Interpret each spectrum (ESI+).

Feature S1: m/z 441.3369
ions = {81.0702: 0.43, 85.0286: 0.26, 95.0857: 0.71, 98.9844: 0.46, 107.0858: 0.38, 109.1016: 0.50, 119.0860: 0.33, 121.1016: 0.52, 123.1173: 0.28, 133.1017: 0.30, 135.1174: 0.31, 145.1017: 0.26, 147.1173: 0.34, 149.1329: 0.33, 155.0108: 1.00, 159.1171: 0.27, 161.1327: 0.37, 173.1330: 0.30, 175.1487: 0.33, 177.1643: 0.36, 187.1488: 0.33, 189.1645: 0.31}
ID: Composition C29H45O3+; not identified further. A better scan would help confirm this. Retention 5.0 min.
Fragment ions: 81.0702 C6H9+; 85.0286 C4H5O2+; 95.0857 C7H11+; 107.0858 C8H11+; 109.1016 C8H13+; 119.0860 C9H11+; 123.1173 C9H15+; 133.1017 C10H13+; 135.1174 C10H15+; 145.1017 C11H13+; 147.1173 C11H15+; 149.1329 C11H17+; 159.1171 C12H15+; 161.1327 C12H17+; 173.1330 C13H17+; 175.1487 C13H19+; 177.1643 C13H21+; 187.1488 C14H19+; 189.1645 C14H21+

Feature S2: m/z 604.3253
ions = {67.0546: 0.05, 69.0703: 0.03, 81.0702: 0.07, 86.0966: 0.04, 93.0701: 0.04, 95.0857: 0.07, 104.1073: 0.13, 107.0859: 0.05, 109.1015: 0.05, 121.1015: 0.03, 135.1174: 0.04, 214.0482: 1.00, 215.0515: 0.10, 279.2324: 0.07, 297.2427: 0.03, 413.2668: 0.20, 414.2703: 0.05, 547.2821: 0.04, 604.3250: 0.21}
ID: Ion C34H47NNaO7+, likely [M+Na]+ of C34H47NO7; structure open. Class: Steroids and steroid derivatives. This ion alone may not settle the call. Retention 5.0 min.
Fragment ions: 67.0546 C5H7+; 81.0702 C6H9+; 95.0857 C7H11+; 104.1073 C5H14NO+; 107.0859 C8H11+; 109.1015 C8H13+; 214.0482 C10H9NNaO3+; 279.2324 C18H31O2+; 413.2668 C24H38NaO4+; 604.3250 C34H47NNaO7+ (precursor)

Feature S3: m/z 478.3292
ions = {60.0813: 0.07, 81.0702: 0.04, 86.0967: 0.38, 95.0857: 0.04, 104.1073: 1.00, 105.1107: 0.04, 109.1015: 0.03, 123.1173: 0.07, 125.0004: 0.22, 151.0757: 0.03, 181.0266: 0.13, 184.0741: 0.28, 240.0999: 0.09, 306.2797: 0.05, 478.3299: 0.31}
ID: Ion C24H49NO6P+, likely [M+H]+ of C24H48NO6P; structure open. Class: Glycerophospholipids. Retention 5.0 min.
Fragment ions: 60.0813 C3H10N+; 81.0702 C6H9+; 86.0967 C5H12N+; 104.1073 C5H14NO+; 123.1173 C9H15+; 125.0004 C2H6O4P+; 181.0266 C5H10O5P+; 184.0741 C5H15NO4P+; 240.0999 C8H19NO5P+; 306.2797 C20H36NO+; 478.3299 C24H49NO6P+ (precursor)

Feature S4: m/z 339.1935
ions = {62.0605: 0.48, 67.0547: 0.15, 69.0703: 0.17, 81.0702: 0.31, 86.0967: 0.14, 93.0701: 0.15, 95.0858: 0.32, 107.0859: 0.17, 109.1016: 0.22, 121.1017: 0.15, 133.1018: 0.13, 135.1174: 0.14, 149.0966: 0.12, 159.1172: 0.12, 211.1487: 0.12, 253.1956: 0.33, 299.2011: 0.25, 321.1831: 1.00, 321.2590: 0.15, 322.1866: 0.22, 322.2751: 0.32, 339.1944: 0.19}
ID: Precursor loses H2O to 321.1831. Low-mass fragments fit 159.1172 C12H15+, 149.0966 C10H13O+, 135.1174 C10H15+, 133.1018 C10H13+, 109.1016 C8H13+, 107.0859 C8H11+, 95.0858 C7H11+, 93.0701 C7H9+, 86.0967 C5H12N+, 81.0702 C6H9+, 69.0703 C5H9+, 67.0547 C5H7+, 62.0605 C2H8NO+. Formula: undetermined. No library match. Retention 5.0 min.

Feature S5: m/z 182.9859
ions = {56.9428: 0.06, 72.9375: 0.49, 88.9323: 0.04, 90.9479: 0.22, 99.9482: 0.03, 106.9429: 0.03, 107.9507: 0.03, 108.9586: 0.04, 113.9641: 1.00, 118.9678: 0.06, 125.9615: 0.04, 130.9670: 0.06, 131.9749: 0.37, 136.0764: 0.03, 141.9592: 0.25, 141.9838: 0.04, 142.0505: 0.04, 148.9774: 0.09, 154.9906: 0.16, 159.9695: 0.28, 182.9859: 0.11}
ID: Likely inorganic or metal-containing ion. Retention 5.0 min.

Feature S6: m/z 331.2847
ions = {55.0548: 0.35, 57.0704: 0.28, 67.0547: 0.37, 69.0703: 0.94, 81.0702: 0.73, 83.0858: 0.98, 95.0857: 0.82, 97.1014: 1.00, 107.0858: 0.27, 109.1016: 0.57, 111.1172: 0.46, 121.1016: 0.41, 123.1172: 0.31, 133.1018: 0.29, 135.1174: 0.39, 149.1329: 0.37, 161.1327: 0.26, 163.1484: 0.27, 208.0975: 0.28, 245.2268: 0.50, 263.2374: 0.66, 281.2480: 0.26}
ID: Tentatively methyl 10,18-dihydroxyoctadecanoate, COC(=O)CCCCCCCCC(O)CCCCCCCCO or a related isomer (C19H38O4, [M+H]+). Class: Fatty Acyls. Retention 5.1 min.
Fragment ions: 55.0548 C4H7+; 57.0704 C4H9+; 67.0547 C5H7+; 69.0703 C5H9+; 81.0702 C6H9+; 83.0858 C6H11+; 95.0857 C7H11+; 97.1014 C7H13+; 107.0858 C8H11+; 109.1016 C8H13+; 111.1172 C8H15+; 123.1172 C9H15+; 133.1018 C10H13+; 135.1174 C10H15+; 149.1329 C11H17+; 161.1327 C12H17+; 163.1484 C12H19+; 245.2268 C18H29+ (loss of CH10O4); 263.2374 C18H31O+ (loss of CH8O3); 281.2480 C18H33O2+ (loss of CH6O2)
Structure candidates for C19H38O4 [M+H]+, most likely first: methyl 9,18-dihydroxyoctadecanoate, COC(=O)CCCCCCCC(O)CCCCCCCCCO: 18%; methyl 10,18-dihydroxyoctadecanoate, COC(=O)CCCCCCCCC(O)CCCCCCCCO: 16%; methyl 9,10-dihydroxyoctadecanoate, CCCCCCCCC(O)C(O)CCCCCCCC(=O)OC: 4%; not listed: 62%

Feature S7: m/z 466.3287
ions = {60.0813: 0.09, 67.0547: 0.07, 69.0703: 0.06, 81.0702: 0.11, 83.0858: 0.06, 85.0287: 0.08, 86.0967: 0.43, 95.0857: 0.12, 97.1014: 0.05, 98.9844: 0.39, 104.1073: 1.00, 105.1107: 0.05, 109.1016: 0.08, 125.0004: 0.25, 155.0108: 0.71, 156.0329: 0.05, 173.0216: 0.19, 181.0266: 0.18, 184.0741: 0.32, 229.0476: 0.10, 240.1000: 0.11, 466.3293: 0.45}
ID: A weak lead: LPC O-15:1, C23H48NO6P, [M+H]+. Retention 5.1 min.
Fragment ions: 60.0813 C3H10N+; 67.0547 C5H7+; 69.0703 C5H9+; 81.0702 C6H9+; 83.0858 C6H11+; 85.0287 C4H5O2+; 86.0967 C5H12N+; 95.0857 C7H11+; 97.1014 C7H13+; 98.9844 H4O4P+; 104.1073 C5H14NO+; 109.1016 C8H13+; 125.0004 C2H6O4P+; 155.0108 C3H8O5P+; 173.0216 C3H10O6P+; 181.0266 C5H10O5P+; 184.0741 C5H15NO4P+; 240.1000 C8H19NO5P+; 466.3293 C23H49NO6P+ (precursor)

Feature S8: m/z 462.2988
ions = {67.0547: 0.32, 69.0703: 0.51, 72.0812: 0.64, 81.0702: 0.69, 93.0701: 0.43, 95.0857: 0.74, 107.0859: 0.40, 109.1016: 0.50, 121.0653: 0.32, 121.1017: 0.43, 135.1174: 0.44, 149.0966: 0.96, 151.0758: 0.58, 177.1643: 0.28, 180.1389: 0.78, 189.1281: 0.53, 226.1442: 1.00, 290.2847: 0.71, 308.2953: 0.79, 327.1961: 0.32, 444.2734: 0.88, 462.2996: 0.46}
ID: Probably LPE O-18:3, C23H44NO6P, as [M+H]+. A better scan would help confirm this. Retention 5.1 min.
Fragment ions: 67.0547 C5H7+; 69.0703 C5H9+; 72.0812 C4H10N+; 81.0702 C6H9+; 93.0701 C7H9+; 95.0857 C7H11+; 107.0859 C8H11+; 109.1016 C8H13+; 121.0653 C8H9O+; 135.1174 C10H15+; 149.0966 C10H13O+; 151.0758 C9H11O2+; 177.1643 C13H21+; 180.1389 C11H18NO+; 189.1281 C13H17O+; 226.1442 C12H20NO3+; 290.2847 C20H36N+; 308.2953 C20H38NO+; 327.1961 C17H30NO3P+•; 462.2996 C23H45NO6P+ (precursor)

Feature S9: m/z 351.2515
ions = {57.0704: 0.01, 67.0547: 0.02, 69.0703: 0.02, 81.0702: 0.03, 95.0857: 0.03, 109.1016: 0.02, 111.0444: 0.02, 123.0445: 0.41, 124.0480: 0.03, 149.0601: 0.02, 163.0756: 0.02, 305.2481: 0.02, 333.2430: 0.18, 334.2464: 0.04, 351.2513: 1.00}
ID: Ion C19H36NaO4+, likely [M+Na]+ of C19H36O4; structure open. This ion alone may not settle the call. Retention 5.2 min.
Fragment ions: 67.0547 C5H7+; 81.0702 C6H9+; 95.0857 C7H11+; 109.1016 C8H13+; 123.0445 C7H7O2+; 351.2513 C19H36NaO4+ (precursor)

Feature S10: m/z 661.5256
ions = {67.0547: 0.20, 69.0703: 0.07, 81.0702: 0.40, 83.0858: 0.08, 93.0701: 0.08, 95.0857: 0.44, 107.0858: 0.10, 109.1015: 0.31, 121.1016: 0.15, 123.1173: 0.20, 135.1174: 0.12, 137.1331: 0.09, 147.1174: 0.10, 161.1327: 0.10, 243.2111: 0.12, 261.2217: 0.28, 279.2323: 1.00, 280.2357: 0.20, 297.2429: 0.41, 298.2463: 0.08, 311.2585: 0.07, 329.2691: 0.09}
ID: Candidate ion formulas, none certain: C37H73O9+, score 0.87. Top candidate: [M+H]+ of C37H72O9. Under C37H73O9+: peaks explained: 329.2691 C19H37O4+, 311.2585 C19H35O3+, 297.2429 C18H33O3+, 279.2323 C18H31O2+, 261.2217 C18H29O+, 243.2111 C18H27+, 161.1327 C12H17+, 147.1174 C11H15+, 137.1331 C10H17+, 135.1174 C10H15+, 123.1173 C9H15+, 109.1015 C8H13+, 107.0858 C8H11+, 95.0857 C7H11+, 93.0701 C7H9+, 83.0858 C6H11+, 81.0702 C6H9+, 69.0703 C5H9+, 67.0547 C5H7+. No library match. Retention 5.2 min.

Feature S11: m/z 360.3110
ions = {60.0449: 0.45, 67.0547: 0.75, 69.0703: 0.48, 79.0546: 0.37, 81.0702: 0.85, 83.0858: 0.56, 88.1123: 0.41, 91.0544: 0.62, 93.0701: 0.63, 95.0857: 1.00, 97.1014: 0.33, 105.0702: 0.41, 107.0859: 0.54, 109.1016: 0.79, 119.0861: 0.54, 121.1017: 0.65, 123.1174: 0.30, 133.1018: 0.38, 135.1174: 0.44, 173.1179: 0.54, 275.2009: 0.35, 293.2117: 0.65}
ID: Best ion formula, uncertain: C20H42NO4+. Retention 5.2 min.
Fragment ions: 67.0547 C5H7+; 69.0703 C5H9+; 79.0546 C6H7+; 81.0702 C6H9+; 83.0858 C6H11+; 91.0544 C7H7+; 93.0701 C7H9+; 95.0857 C7H11+; 97.1014 C7H13+; 105.0702 C8H9+; 107.0859 C8H11+; 109.1016 C8H13+; 119.0861 C9H11+; 123.1174 C9H15+; 133.1018 C10H13+; 135.1174 C10H15+; 173.1179 C9H17O3+

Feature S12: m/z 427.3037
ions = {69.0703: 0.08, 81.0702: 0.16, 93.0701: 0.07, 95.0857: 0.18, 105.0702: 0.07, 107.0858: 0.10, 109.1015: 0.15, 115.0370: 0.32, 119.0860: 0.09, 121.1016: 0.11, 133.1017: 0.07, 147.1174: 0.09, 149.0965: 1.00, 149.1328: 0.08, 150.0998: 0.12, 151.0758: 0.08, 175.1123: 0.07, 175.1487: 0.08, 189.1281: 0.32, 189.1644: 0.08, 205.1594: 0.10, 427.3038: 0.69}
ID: Best ion formula, uncertain: C22H44NaO6+. Retention 5.2 min.
Fragment ions: 69.0703 C5H9+; 81.0702 C6H9+; 93.0701 C7H9+; 95.0857 C7H11+; 105.0702 C8H9+; 107.0858 C8H11+; 109.1015 C8H13+; 115.0370 C3H8NaO3+; 119.0860 C9H11+; 133.1017 C10H13+; 147.1174 C11H15+; 149.0965 C10H13O+; 149.1328 C11H17+; 151.0758 C9H11O2+; 175.1123 C12H15O+; 175.1487 C13H19+; 189.1281 C13H17O+; 189.1644 C14H21+; 205.1594 C14H21O+; 427.3038 C22H44NaO6+ (precursor)

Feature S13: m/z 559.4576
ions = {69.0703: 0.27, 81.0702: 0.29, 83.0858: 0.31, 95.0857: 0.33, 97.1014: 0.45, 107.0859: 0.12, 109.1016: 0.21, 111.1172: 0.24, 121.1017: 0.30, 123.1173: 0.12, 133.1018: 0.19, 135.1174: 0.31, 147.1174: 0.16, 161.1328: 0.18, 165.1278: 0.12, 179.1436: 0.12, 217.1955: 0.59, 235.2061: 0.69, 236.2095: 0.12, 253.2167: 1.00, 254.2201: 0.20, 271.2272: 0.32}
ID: Composition C32H63O7+; not identified further. A better scan would help confirm this. Retention 5.2 min.
Fragment ions: 69.0703 C5H9+; 81.0702 C6H9+; 83.0858 C6H11+; 95.0857 C7H11+; 97.1014 C7H13+; 107.0859 C8H11+; 109.1016 C8H13+; 111.1172 C8H15+; 123.1173 C9H15+; 133.1018 C10H13+; 135.1174 C10H15+; 147.1174 C11H15+; 161.1328 C12H17+; 165.1278 C11H17O+; 179.1436 C12H19O+; 217.1955 C16H25+; 235.2061 C16H27O+; 253.2167 C16H29O2+; 271.2272 C16H31O3+

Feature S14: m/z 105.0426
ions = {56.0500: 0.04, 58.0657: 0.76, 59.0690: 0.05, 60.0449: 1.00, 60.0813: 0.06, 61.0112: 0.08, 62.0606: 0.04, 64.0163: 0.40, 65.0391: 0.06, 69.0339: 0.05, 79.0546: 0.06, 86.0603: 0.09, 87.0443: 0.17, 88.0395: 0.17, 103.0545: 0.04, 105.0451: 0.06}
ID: Composition C4H6N2Na+; not identified further. This ion alone may not settle the call. Some main peaks are unassigned, so the spectrum may be mixed. Retention 5.2 min.

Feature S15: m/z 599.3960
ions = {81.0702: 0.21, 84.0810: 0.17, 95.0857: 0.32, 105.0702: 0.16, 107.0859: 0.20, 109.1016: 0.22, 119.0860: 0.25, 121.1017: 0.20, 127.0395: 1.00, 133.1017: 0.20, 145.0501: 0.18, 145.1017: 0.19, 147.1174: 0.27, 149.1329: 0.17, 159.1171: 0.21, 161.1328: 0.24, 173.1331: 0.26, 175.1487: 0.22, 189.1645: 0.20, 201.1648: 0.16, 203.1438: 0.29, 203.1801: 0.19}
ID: Low-mass fragments fit 173.1331 C13H17+, 161.1328 C12H17+, 159.1171 C12H15+, 149.1329 C11H17+, 147.1174 C11H15+, 145.1017 C11H13+, 145.0501 C6H9O4+, 133.1017 C10H13+, 127.0395 C6H7O3+, 119.0860 C9H11+, 109.1016 C8H13+, 107.0859 C8H11+, 105.0702 C8H9+, 95.0857 C7H11+, 84.0810 C5H10N+, 81.0702 C6H9+. Often a marker: 84.0810 (lysine or pipecolate immonium); isomers are possible. Formula: undetermined. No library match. Retention 5.2 min.

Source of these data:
Sample origin: Mus musculus
MS platform: Q-Exactive
Preparation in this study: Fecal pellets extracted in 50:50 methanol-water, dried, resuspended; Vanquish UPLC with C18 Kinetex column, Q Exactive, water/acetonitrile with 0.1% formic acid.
Sample metadata: material: feces
Dataset: assorted dataset
